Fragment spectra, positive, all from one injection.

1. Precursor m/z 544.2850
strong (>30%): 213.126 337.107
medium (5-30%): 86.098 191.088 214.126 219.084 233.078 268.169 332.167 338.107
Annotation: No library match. No formula scored well. Small ions: 86.098 C5H12N+. tR 2.5 min.

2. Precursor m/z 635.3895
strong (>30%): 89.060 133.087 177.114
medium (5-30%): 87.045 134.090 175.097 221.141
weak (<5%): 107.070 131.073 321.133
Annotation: [M+H]+ of C28H58O15, probably HO-PEG14-OH, OCCOCCOCCOCCOCCOCCOCCOCCOCCOCCOCCOCCOCCOCCO. Likely class: Organooxygen compounds. tR 3.5 min.
Chance of each structure for C28H58O15 [M+H]+: HO-PEG14-OH, OCCOCCOCCOCCOCCOCCOCCOCCOCCOCCOCCOCCOCCOCCO, p=79%; something else, p=21%
Annotated peaks: 87.045 C4H7O2+; 89.060 C4H9O2+ (*CCOCCO); 131.073 C6H11O3+; 133.087 C6H13O3+ (*CCOCCOCCO); 175.097 C8H15O4+; 177.114 C8H17O4+ (*CCOCCOCCOCCO); 221.141 C10H21O5+ (*CCOCCOCCOCCOCCO)

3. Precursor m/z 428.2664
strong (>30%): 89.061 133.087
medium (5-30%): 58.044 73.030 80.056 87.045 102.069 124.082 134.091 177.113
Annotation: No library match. No formula scored well. Small ions: 89.061 C4H9O2+, 87.045 C4H7O2+, 73.030 C3H5O2+. tR 3.8 min.

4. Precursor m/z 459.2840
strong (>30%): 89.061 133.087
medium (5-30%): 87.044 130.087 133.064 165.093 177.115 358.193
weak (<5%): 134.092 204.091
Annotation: [M+H]+ of C20H42O11, probably decaethylene glycol, OCCOCCOCCOCCOCCOCCOCCOCCOCCOCCO. Likely class: Organooxygen compounds. tR 3.1 min.
Chance of each structure for C20H42O11 [M+H]+: decaethylene glycol, OCCOCCOCCOCCOCCOCCOCCOCCOCCOCCO, p=89%; something else, p=11%
Annotated peaks: 87.044 C4H7O2+; 89.061 C4H9O2+ (*CCOCCO); 133.064 C9H9O+; 133.087 C6H13O3+ (*CCOCCOCCO); 165.093 C10H13O2+; 177.115 C8H17O4+ (*CCOCCOCCOCCO)

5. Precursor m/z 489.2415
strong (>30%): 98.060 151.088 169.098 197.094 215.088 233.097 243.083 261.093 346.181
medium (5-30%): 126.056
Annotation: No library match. No formula scored well. tR 2.9 min.

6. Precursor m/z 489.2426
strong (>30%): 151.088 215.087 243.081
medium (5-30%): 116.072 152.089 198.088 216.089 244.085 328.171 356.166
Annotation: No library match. No formula scored well. Small ions: 116.072 C5H10NO2+. tR 2.8 min.

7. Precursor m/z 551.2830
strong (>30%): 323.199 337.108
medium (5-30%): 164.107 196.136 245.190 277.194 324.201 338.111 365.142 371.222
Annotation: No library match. No formula scored well. Precursor loses C6H12O6 to 371.222. tR 2.4 min.

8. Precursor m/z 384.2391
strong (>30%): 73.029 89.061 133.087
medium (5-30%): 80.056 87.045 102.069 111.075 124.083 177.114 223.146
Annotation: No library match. No formula scored well. Small ions: 89.061 C4H9O2+, 87.045 C4H7O2+, 73.029 C3H5O2+. tR 3.7 min.

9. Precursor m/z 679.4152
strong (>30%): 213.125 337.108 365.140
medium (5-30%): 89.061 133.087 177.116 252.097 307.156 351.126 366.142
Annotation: Composition C30H63O16+; not identified further. A better scan would help confirm this. tR 3.6 min.

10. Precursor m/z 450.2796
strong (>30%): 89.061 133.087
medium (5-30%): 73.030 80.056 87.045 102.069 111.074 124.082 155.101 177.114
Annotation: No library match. No formula scored well. Small ions: 89.061 C4H9O2+, 87.045 C4H7O2+, 73.030 C3H5O2+. tR 3.8 min.

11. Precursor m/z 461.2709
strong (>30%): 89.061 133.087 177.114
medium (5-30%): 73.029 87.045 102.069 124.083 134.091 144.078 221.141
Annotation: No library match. No formula scored well. Small ions: 89.061 C4H9O2+, 87.045 C4H7O2+, 73.029 C3H5O2+. tR 3.8 min.

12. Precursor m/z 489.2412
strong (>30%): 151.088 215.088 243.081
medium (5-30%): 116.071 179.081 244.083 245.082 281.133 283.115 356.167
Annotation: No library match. No formula scored well. Small ions: 116.071 C5H10NO2+. tR 2.7 min.

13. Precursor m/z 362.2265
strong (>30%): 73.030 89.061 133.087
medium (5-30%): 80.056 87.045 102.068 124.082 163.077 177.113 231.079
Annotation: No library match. No formula scored well. Small ions: 89.061 C4H9O2+, 87.045 C4H7O2+, 73.030 C3H5O2+. tR 3.6 min.

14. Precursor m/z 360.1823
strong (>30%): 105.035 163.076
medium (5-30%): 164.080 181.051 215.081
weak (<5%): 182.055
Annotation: Tentatively Di(propylene glycol) dibenzoate, CC(COCC(C)OC(=O)c1ccccc1)OC(=O)c1ccccc1 (C20H22O5, [M+NH4]+). Likely class: Benzene and substituted derivatives. tR 1.8 min.
Chance of each structure for C20H22O5 [M+NH4]+: Di(propylene glycol) dibenzoate, CC(COCC(C)OC(=O)c1ccccc1)OC(=O)c1ccccc1, p=62%; 2-(2-benzoyloxypropoxy)propyl benzoate, CC(COC(=O)c1ccccc1)OCC(C)OC(=O)c1ccccc1, p=14%; 2-(1-benzoyloxypropan-2-yloxy)propyl benzoate, CC(COC(=O)c1ccccc1)OC(C)COC(=O)c1ccccc1, p=6%; 3-(3-benzoyloxypropoxy)propyl benzoate, O=C(OCCCOCCCOC(=O)c1ccccc1)c1ccccc1, p=4%; something else, p=14%
Annotated peaks: 105.035 C7H5O+; 163.076 C10H11O2+; 181.051 C9H9O4+

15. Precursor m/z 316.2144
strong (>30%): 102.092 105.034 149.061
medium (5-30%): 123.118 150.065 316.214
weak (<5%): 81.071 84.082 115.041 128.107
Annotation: C16H30NO5+; most likely C16H29NO5 as [M+H]+. No structure assigned. A better scan would help confirm this. tR 2.4 min.
Chance of each structure for C16H29NO5 [M+H]+: COC(=O)CCC(=O)OCCN1C(C)(C)CC(O)CC1(C)C, p=9%; CC1(C)CC(OC(=O)CCCC(=O)O)CC(C)(C)N1CCO (in silico), p=3%; something else, p=88%
Annotated peaks: 102.092 C5H12NO+; 105.034 C7H5O+; 123.118 C9H15+; 149.061 C9H9O2+; 316.214 C16H30NO5+ (precursor)

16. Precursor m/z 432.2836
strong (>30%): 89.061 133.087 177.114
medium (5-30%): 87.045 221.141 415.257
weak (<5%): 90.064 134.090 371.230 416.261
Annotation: [M+NH4]+ of C18H38O10, probably Nonaethylene glycol, OCCOCCOCCOCCOCCOCCOCCOCCOCCO. Likely class: Organooxygen compounds. tR 3.0 min.
Chance of each structure for C18H38O10 [M+NH4]+: Nonaethylene glycol, OCCOCCOCCOCCOCCOCCOCCOCCOCCO, p=87%; something else, p=13%
Annotated peaks: 87.045 C4H7O2+; 89.061 C4H9O2+ (*CCOCCO); 133.087 C6H13O3+ (*CCOCCOCCO); 177.114 C8H17O4+ (*CCOCCOCCOCCO); 221.141 C10H21O5+ (*CCOCCOCCOCCOCCO); 371.230 C16H35O9+ (*OCCOCCOCCOCCOCCOCCOCCOCCO); 415.257 C18H39O10+ loss of NH3

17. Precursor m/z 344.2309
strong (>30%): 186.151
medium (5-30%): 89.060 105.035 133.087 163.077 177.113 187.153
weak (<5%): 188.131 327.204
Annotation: Best ion formula, uncertain: C14H34NO8+. Likely class: Organooxygen compounds. tR 2.6 min.
Annotated peaks: 89.060 C4H9O2+; 105.035 C7H5O+; 133.087 C6H13O3+; 163.077 C10H11O2+; 177.113 C8H17O4+; 186.151 C10H20NO2+; 327.204 C14H31O8+ loss of NH3

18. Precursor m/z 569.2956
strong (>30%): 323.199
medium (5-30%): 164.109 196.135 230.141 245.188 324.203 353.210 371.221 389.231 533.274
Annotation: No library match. No formula scored well. Precursor loses C6H12O6 to 389.231, C12H20O10 to 245.188. tR 2.4 min.

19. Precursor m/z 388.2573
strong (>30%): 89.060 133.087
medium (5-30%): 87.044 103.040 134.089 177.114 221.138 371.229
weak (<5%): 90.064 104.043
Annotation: [M+NH4]+ of C16H34O9, probably Octaethylene glycol, OCCOCCOCCOCCOCCOCCOCCOCCO. Likely class: Organooxygen compounds. tR 2.9 min.
Chance of each structure for C16H34O9 [M+NH4]+: Octaethylene glycol, OCCOCCOCCOCCOCCOCCOCCOCCO, p=86%; something else, p=14%
Annotated peaks: 87.044 C4H7O2+; 89.060 C4H9O2+ (*CCOCCO); 103.040 C4H7O3+; 133.087 C6H13O3+ (*CCOCCOCCO); 177.114 C8H17O4+ (*CCOCCOCCOCCO); 371.229 C16H35O9+ loss of NH3

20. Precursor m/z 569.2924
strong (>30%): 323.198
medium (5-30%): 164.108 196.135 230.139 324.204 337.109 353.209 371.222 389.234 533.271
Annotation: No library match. Formula candidates: C28H45N2O8S+, score 0.10. Precursor loses 2 H2O to 533.271. tR 2.0 min.

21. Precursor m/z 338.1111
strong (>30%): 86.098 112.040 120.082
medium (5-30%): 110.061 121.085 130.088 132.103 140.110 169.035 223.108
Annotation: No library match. No formula scored well. Small ions: 86.098 C5H12N+. tR 3.4 min.

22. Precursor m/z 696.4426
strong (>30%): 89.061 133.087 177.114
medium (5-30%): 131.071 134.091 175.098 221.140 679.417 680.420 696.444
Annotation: [M+NH4]+ of C30H62O16, probably HO-PEG15-OH, OCCOCCOCCOCCOCCOCCOCCOCCOCCOCCOCCOCCOCCOCCOCCO. A better scan would help confirm this. tR 3.5 min.
Chance of each structure for C30H62O16 [M+NH4]+: HO-PEG15-OH, OCCOCCOCCOCCOCCOCCOCCOCCOCCOCCOCCOCCOCCOCCOCCO, p=74%; something else, p=26%
Annotated peaks: 89.061 C4H9O2+ (*CCOCCO); 131.071 C6H11O3+; 133.087 C6H13O3+ (*CCOCCOCCO); 175.098 C8H15O4+; 177.114 C8H17O4+ (*CCOCCOCCOCCO); 221.140 C10H21O5+ (*CCOCCOCCOCCOCCO); 679.417 C30H63O16+ loss of NH3; 696.444 C30H66NO16+ (precursor)

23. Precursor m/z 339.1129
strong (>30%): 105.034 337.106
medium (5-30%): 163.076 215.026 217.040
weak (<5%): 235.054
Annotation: [M+Na]+ of C18H18O5, probably Diethylene glycol dibenzoate, O=C(OCCOCCOC(=O)c1ccccc1)c1ccccc1. What was isolated is the M+2 isotope of that ion. tR 2.0 min.

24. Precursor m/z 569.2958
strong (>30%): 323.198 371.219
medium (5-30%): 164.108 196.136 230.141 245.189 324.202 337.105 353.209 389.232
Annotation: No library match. No formula scored well. Precursor loses C6H12O6 to 389.232, C12H20O10 to 245.189. tR 2.0 min.

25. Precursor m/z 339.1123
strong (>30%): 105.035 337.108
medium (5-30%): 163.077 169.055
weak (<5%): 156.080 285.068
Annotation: [M+Na]+ of C18H18O5, probably Diethylene glycol dibenzoate, O=C(OCCOCCOC(=O)c1ccccc1)c1ccccc1. What was isolated is the M+2 isotope of that ion. tR 1.9 min.

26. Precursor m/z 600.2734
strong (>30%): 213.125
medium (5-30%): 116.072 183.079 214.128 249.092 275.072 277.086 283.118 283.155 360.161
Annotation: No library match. No formula scored well. Small ions: 116.072 C5H10NO2+. tR 2.8 min.

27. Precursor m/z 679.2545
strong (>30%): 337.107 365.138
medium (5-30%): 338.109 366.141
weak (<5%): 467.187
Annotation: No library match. Formula candidates: C40H39O10+, score 0.23. tR 2.0 min.

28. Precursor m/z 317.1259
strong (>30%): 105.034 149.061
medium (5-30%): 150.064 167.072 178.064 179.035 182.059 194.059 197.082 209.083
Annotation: C14H21O8+; most likely C14H20O8 as [M+H]+. No structure assigned. A better scan would help confirm this. tR 2.5 min.
Annotated peaks: 105.034 C7H5O+; 149.061 C9H9O2+; 167.072 C9H11O3+; 197.082 C10H13O4+; 209.083 C11H13O4+

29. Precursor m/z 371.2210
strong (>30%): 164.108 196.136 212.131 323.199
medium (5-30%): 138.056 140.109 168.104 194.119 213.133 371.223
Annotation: Best ion formula, uncertain: C18H31N2O6+. tR 2.4 min.
Annotated peaks: 138.056 C7H8NO2+; 140.109 C8H14NO+; 164.108 C10H14NO+; 168.104 C9H14NO2+; 194.119 C11H16NO2+; 196.136 C11H18NO2+; 212.131 C11H18NO3+; 323.199 C17H27N2O4+ loss of CH4O2; 371.223 C18H31N2O6+ (precursor)

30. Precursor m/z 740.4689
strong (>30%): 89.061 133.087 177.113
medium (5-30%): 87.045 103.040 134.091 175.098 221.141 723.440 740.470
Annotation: Tentatively HO-PEG16-OH, OCCOCCOCCOCCOCCOCCOCCOCCOCCOCCOCCOCCOCCOCCOCCOCCO (C32H66O17, [M+NH4]+). Likely class: Organooxygen compounds. tR 3.6 min.
Chance of each structure for C32H66O17 [M+NH4]+: HO-PEG16-OH, OCCOCCOCCOCCOCCOCCOCCOCCOCCOCCOCCOCCOCCOCCOCCOCCO, p=68%; something else, p=32%
Annotated peaks: 87.045 C4H7O2+; 89.061 C4H9O2+; 103.040 C4H7O3+; 133.087 C6H13O3+; 175.098 C8H15O4+; 177.113 C8H17O4+; 221.141 C10H21O5+; 723.440 C32H67O17+ loss of NH3; 740.470 C32H70NO17+ (precursor)

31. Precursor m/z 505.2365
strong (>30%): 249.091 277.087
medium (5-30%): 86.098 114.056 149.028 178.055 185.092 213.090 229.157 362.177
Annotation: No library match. Formula candidates: C29H33N2O6+, score 0.08. Small ions: 86.098 C5H12N+. tR 2.7 min.

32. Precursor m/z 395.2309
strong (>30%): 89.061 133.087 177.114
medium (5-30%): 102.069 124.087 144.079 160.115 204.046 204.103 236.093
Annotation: Probably not a sample metabolite as such: magnesium adduct ion, MgC18H33N3O5+. tR 3.7 min.

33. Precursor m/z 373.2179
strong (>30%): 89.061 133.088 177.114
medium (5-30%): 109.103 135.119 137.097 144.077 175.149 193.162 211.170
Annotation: Probably not a sample metabolite as such: magnesium adduct ion, MgC17H35NO4S+. tR 3.6 min.

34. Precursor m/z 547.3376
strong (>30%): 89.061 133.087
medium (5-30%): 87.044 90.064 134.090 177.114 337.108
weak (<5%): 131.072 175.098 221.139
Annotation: [M+H]+ of C24H50O13, probably dodecaethylene glycol, OCCOCCOCCOCCOCCOCCOCCOCCOCCOCCOCCOCCO. Likely class: Organooxygen compounds. tR 3.3 min.
Chance of each structure for C24H50O13 [M+H]+: dodecaethylene glycol, OCCOCCOCCOCCOCCOCCOCCOCCOCCOCCOCCOCCO, p=77%; something else, p=23%
Annotated peaks: 87.044 C4H7O2+; 89.061 C4H9O2+ (*CCOCCO); 133.087 C6H13O3+ (*CCOCCOCCO); 177.114 C8H17O4+ (*CCOCCOCCOCCO); 221.139 C10H21O5+ (*CCOCCOCCOCCOCCO)

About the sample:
Sample origin: Homo sapiens
Instrument: maXis
Preparation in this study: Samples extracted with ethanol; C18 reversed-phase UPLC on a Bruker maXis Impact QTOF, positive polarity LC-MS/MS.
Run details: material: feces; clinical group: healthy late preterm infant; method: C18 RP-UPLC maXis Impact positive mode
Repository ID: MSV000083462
